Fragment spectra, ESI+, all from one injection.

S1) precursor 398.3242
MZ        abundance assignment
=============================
398.3250  100       C23H44NO4+ (precursor)
85.0282   23        C4H5O2+
144.1001  5         C7H14NO2+
163.1488  5         C12H19+
329.1941  5
121.1013  4         C9H13+
149.1344  4
174.1391  4
396.3228  4
161.1330  3         C12H17+
390.2052  3
191.1795  3         C14H23+
317.2540  3
379.3449  3
381.3149  3
384.3241  3
394.4382  3
338.1337  2
364.2176  2
116.0253  2
135.1153  2         C10H15+
139.1140  2
286.1089  2
180.9538  2
341.1632  2
365.3117  2
165.1700  2
84.0430   2         C4H6NO+
119.0076  2
251.0225  2
271.2040  2
365.2238  2
86.0303   2
181.1670  2
346.2000  2
380.3158  2         C23H42NO3+ (loss of H2O)
Assignment: Ion formula probably C23H44NO4+. Likely class: Fatty Acyls. RT 7.5 min.

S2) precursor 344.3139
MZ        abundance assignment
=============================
344.3137  100       C20H42NO3+ (precursor)
300.2892  44        C18H38NO2+ (loss of C2H4O)
282.2764  29        C18H36NO+ (loss of C2H6O2)
284.2924  12        C18H38NO+ (loss of C2H4O2)
283.2809  11
264.2658  7         C18H34N+ (loss of C2H8O3)
301.2933  6
83.0863   6         C6H11+
270.2810  5
302.2066  5
254.2818  5         C17H36N+ (loss of C3H6O3)
335.0187  5
252.2668  5         C17H34N+ (loss of C3H8O3)
342.2416  5
88.0759   4         C4H10NO+
308.2426  4
81.0704   4         C6H9+
308.2906  4
97.0616   4
285.2915  4
325.6899  3
224.0011  3
333.9476  3
95.0827   3
146.1018  3
175.1404  3
111.1128  3
145.1022  3
217.1935  3
311.1843  3
248.8846  3
123.1179  3
223.1740  3
303.1913  3
304.3781  3
127.0727  3
Assignment: Ion formula probably C20H42NO3+. RT 7.5 min.

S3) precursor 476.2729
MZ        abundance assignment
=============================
476.2733  100       C21H44NNaO7P+ (precursor)
433.2331  88        C19H39NaO7P+ (loss of C2H5N)
434.2345  20
313.2743  9         C19H37O3+
415.2260  8
449.1893  7
473.7545  6
308.2905  6         C18H39NNaO+
474.3691  6
210.9686  6
149.0952  6         C10H13O+
228.9765  6
104.1092  5
450.1987  5
95.0877   5
456.3611  5
83.0472   4         C3H8NaO+
469.3214  4
176.9962  4
151.0772  4
123.1168  4         C9H15+
313.2445  4
314.2298  4
116.0544  3
195.0019  3
177.1660  3
313.2004  3
93.0708   3
139.1130  3
143.1022  3
223.2121  3
314.2753  3
336.1796  3
441.3372  3
172.1295  3
201.1578  3
Assignment: Tentatively the lipid LPE 16:0 (C21H44NO7P, [M+Na]+). RT 7.6 min.

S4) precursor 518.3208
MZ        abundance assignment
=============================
518.3211  100       C24H50NNaO7P+ (precursor)
459.2484  58        C21H41NaO7P+ (loss of C3H9N)
104.1079  37        C5H14NO+
460.2521  15
515.3168  14
146.9814  10        C2H5NaO4P+
313.2777  9
515.8121  7
184.0733  6
495.8074  6
516.3278  6
479.3200  5
478.3294  5
476.8081  5
461.2550  4
515.3683  4
86.0956   4         C5H12N+
497.3287  3
485.8300  3
177.1611  3
485.3040  3
476.3091  2
314.2757  2
486.2986  2
198.9569  2
514.3519  2
181.0222  2
496.3633  2
516.4066  2
Assignment: Tentatively the lipid LPC 16:0 (C24H50NO7P, [M+Na]+). RT 7.6 min.

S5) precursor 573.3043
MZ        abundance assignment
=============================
313.2739  100       C19H37O3+
314.2765  13
155.0103  10        C3H8O5P+
555.2860  9         C25H48O11P+ (loss of H2O)
184.0719  7
556.2951  7
570.3687  5
335.0741  5         C9H20O11P+
571.4210  4
98.9814   3
Assignment: Probably LPI 16:0, C25H49O12P, as [M+H]+. RT 7.5 min.

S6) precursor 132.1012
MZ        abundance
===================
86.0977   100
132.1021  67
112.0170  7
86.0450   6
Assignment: The ion is C6H14NO2+. A better scan would help confirm this. RT 7.6 min.

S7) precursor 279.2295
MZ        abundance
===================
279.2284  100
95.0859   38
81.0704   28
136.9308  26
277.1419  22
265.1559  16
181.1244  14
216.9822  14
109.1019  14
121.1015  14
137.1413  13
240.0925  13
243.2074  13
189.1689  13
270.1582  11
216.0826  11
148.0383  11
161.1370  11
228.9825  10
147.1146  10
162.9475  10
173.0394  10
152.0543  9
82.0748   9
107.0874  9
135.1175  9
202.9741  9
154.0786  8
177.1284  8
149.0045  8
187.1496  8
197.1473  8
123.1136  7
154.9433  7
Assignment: The ion is C18H31O2+. A better scan would help confirm this. RT 7.4 min.

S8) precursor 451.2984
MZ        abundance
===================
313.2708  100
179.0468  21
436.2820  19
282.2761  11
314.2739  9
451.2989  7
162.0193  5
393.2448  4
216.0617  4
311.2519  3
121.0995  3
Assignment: Ion formula probably C22H45NO6P+. What was isolated is the M+1 isotope of that ion. RT 7.5 min.

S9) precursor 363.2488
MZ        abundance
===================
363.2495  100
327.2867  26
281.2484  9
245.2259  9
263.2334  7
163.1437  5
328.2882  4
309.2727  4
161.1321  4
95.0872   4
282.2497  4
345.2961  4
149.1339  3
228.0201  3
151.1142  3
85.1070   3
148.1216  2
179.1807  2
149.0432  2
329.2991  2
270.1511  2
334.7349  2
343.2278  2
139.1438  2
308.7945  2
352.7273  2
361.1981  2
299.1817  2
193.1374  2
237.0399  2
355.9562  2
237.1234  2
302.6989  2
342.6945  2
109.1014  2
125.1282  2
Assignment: Fragments with one fitting formula: 161.1321 C12H17+, 109.1014 C8H13+. RT 7.7 min.

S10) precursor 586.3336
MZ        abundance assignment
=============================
586.3337  100       C26H53NO11P+ (precursor)
313.2724  90        C19H37O3+
158.0802  51        C7H12NO3+
532.3027  50        C26H47NO8P+ (loss of 3 H2O)
176.0904  26        C7H14NO4+
314.2756  16
533.3056  14
550.3120  11        C26H49NO9P+ (loss of 2 H2O)
140.0689  11        C7H10NO2+
122.0599  10        C7H8NO+
514.2921  9         C26H45NO7P+ (loss of H8O4)
534.3204  5
454.2908  5         C21H45NO7P+
220.0372  5
568.3187  5         C26H51NO10P+ (loss of H2O)
294.0656  4
123.0612  3
583.3455  3
551.3260  3
Assignment: Likely formula C26H52NO11P ([M+H]+, ion C26H53NO11P+). Likely class: Glycerophospholipids. RT 7.5 min.

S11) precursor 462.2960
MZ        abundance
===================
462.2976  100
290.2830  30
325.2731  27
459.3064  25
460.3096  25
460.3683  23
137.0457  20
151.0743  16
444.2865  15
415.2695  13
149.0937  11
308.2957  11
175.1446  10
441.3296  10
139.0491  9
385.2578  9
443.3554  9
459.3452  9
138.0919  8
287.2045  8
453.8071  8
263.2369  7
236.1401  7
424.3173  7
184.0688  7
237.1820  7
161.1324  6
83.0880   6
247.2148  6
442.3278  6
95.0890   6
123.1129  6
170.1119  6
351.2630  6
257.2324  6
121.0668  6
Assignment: Ion formula probably C23H45NO6P+. A better scan would help confirm this. RT 7.6 min.

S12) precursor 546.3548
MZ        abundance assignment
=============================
184.0720  100       C5H15NO4P+
546.3555  37        C28H53NO7P+ (precursor)
185.0775  8
363.2867  4         C23H39O3+
124.9976  4
Assignment: Likely formula C28H52NO7P ([M+H]+, ion C28H53NO7P+). Likely class: Glycerophospholipids. RT 7.6 min.

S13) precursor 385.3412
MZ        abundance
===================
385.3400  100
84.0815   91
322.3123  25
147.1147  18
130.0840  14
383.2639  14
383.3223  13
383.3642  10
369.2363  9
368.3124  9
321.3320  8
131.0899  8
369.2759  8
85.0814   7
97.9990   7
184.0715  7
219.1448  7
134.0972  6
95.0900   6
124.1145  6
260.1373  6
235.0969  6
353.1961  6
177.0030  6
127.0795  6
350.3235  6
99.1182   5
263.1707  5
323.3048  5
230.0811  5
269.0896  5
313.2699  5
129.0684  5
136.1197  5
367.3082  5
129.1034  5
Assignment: Tentatively Lys-C16:0, CCCCCCCCCCCCCCCC(=O)NC(CCCCN)C(=O)O or a related isomer (C22H44N2O3, [M+H]+). RT 7.4 min.

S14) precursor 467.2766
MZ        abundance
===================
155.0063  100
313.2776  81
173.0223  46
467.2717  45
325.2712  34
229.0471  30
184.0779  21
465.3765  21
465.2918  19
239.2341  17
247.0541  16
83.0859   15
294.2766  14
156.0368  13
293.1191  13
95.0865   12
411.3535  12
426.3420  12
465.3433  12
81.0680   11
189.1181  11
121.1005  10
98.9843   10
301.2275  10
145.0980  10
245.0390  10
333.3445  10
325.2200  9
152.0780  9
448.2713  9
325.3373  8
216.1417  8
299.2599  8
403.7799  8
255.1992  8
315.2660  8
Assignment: Ion formula probably C22H44O8P+. A better scan would help confirm this. RT 7.5 min.

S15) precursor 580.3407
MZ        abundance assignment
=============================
580.3412  100       C30H50N3O6S+ (precursor)
179.0467  36        C5H11N2O3S+
308.0874  31
130.0512  14
233.0566  11
162.0227  8         C5H8NO3S+
451.2891  7
158.0806  7         C7H12NO3+
195.0033  6
578.3611  6
76.0248   6
577.2473  6
149.0650  6
310.0890  6
81.0677   5
187.0570  5         C12H11S+
95.0848   5         C7H11+
578.2877  5
170.0243  5
177.0507  5         C5H9N2O5+
142.0242  5         C4H4N3O3+
147.1141  5
121.1002  5         C9H13+
116.0154  5         C4H6NOS+
123.1169  5         C9H15+
208.0611  5
164.0248  4
177.1691  4
448.7873  4
218.1468  4
421.2577  4
439.3563  4
265.2483  4
565.3223  4
427.3495  4         C24H47N2O4+
430.2856  4
Assignment: Ion formula probably C30H50N3O6S+. RT 7.5 min.
Ranked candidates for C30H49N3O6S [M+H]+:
- CC(C)=CCCC(C)=CCCC(C)=CCCC(C)=CCNC(CCC(=O)NC(CS)C(=O)NCC(=O)O)C(=O)O 38%
- CC(C)=CCCC(C)=CCCC(C)=CCCC(C)=CCSCC(NC(=O)CCC(N)C(=O)O)C(=O)NCC(=O)O 25%
- other 37%

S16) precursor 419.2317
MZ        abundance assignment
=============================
419.2335  100       C26H31N2O3+ (precursor)
401.2210  51        C26H29N2O2+ (loss of H2O)
386.1988  32
343.1389  12
373.2267  11        C25H29N2O+ (loss of CH2O2)
357.1547  10
371.1738  8         C24H23N2O2+ (loss of C2H8O)
357.2010  8
402.2247  7
417.3373  7
202.1352  6
343.1794  6         C23H23N2O+ (loss of C3H8O2)
387.1961  6
401.1764  6
372.1834  6
385.1964  6
239.1032  6
209.1425  5
81.0711   5         C6H9+
329.1270  5
334.1552  5
215.1232  5
158.0974  5
373.1832  5
355.2141  5         C25H27N2+ (loss of CH2O2 + H2O)
149.0965  5         C10H13O+
186.0629  5
256.1464  5
345.7065  5
359.2139  5
186.1115  4         C9H16NO3+
184.0745  4         C12H10NO+
400.3006  4
153.0483  4
164.1541  4
293.1313  4         C23H17+
Assignment: Ion formula probably C26H31N2O3+. RT 7.5 min.

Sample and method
Organism or sample type: Mus musculus
Instrument: maXis
Study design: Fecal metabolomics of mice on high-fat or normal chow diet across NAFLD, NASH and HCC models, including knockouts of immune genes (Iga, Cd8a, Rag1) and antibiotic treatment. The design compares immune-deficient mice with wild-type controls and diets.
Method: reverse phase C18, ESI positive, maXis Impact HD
Extract: ethanol-water (9:1)
Time: 2 months
Treatment: normal chow diet
Antibiotics: none
Material: feces
Strain: C57Bl/6
Title: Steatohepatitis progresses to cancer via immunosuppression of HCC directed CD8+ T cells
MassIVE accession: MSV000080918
